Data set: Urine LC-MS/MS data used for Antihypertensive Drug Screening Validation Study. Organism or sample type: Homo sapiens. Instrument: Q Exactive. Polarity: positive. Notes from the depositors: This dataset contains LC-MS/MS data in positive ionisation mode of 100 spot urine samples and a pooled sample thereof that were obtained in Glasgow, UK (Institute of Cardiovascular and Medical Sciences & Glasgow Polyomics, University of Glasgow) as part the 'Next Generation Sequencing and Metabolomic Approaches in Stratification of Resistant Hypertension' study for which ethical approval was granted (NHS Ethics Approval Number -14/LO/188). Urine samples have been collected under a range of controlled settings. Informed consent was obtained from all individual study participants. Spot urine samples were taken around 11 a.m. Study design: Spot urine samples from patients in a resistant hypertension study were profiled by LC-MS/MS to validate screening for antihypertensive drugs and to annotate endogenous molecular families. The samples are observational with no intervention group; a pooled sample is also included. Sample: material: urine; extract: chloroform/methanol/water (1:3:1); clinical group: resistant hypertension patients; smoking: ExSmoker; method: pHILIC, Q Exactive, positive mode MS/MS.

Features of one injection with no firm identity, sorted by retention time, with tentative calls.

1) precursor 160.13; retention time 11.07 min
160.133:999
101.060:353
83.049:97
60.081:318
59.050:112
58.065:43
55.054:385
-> No confident formula. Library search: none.

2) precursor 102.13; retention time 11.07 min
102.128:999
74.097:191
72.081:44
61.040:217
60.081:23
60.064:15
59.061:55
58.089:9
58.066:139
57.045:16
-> By mass alone: 58.066 C3H8N+. No confident formula. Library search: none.

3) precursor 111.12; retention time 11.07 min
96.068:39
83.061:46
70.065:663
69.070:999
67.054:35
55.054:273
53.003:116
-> No confident formula. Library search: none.

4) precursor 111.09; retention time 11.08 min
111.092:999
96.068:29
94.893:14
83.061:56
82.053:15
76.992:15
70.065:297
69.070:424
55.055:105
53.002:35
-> By mass alone: 83.061 C4H7N2+, 70.065 C4H8N+, 69.070 C5H9+. Possible markers: 70.065 (proline immonium). No confident formula. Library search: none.

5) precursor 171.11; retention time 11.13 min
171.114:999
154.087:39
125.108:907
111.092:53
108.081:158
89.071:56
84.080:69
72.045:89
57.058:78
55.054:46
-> By mass alone: 89.071 C3H9N2O+. No confident formula. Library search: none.

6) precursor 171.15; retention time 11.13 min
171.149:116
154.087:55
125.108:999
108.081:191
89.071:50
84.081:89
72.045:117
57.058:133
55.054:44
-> By mass alone: 125.108 C7H13N2+, 84.081 C5H10N+, 72.045 C3H6NO+. No confident formula. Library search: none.

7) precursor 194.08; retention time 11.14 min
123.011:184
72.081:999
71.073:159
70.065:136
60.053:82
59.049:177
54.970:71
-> By mass alone: 72.081 C4H10N+, 70.065 C4H8N+, 59.049 C3H7O+. No confident formula. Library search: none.

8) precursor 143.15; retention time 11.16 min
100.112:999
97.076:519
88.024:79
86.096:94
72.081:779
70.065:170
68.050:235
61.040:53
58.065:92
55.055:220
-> The ion at 72.081 would be the monomer if this is a proton-bound dimer. No confident formula. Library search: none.

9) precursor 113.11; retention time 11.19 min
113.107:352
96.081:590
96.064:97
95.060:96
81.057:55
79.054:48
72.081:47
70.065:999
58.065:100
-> No confident formula. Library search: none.

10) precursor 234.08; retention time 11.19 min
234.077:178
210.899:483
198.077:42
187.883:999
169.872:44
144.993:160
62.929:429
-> Reads as inorganic or metal-containing ion.

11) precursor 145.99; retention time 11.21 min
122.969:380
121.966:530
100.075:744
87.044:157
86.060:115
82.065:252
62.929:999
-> Reads as inorganic or metal-containing ion. A better scan would help confirm this.

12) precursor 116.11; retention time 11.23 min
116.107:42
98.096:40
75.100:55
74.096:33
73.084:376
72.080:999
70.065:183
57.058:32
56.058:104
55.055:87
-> No confident formula. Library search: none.

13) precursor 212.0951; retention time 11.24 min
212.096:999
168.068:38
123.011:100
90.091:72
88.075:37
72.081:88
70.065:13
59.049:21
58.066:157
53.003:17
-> By mass alone: 90.091 C4H12NO+, 88.075 C4H10NO+, 72.081 C4H10N+, 70.065 C4H8N+, 59.049 C3H7O+, 58.066 C3H8N+. No confident formula. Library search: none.

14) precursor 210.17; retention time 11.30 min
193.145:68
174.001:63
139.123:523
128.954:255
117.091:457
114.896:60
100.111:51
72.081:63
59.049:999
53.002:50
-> By mass alone: 139.123 C8H15N2+. No confident formula. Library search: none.

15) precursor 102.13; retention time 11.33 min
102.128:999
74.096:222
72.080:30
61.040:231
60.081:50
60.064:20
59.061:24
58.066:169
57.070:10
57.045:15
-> By mass alone: 58.066 C3H8N+. No confident formula. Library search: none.
